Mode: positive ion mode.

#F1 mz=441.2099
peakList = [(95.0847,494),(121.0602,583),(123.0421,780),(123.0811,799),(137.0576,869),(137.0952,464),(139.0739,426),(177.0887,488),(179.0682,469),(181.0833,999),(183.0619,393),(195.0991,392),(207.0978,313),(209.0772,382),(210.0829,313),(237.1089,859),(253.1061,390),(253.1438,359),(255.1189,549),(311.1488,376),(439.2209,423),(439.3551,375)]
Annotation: Ion C20H34NaO9+, likely [M+Na]+ of C20H34O9; structure open. A better scan would help confirm this. Retention time: 6.5 min.

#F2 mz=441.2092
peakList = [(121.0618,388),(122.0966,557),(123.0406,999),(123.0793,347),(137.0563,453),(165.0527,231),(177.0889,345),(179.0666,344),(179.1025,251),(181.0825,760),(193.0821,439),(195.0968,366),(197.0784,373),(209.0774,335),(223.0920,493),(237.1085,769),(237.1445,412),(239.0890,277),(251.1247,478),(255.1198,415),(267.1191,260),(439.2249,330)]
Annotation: Ion C20H34NaO9+, likely [M+Na]+ of C20H34O9; structure open. A better scan would help confirm this. Retention time: 7.3 min.

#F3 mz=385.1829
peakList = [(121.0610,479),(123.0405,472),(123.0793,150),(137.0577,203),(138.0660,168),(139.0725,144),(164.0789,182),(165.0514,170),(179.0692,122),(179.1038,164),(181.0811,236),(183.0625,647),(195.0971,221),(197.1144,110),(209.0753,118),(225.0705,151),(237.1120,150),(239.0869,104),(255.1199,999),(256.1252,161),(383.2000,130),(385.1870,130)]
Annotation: Ion formula probably C17H30NaO8+. Retention time: 7.5 min.

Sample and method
Organism: Acrodontium salmoneum
MS platform: impact HD
Preparation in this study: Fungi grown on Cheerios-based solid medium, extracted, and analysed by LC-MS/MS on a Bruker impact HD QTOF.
Medium: Cheerios-based medium
Material: fungal culture extract
Data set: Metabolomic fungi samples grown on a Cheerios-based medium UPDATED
Tags: Metabolomic, fungi, Microbes, Cheerios
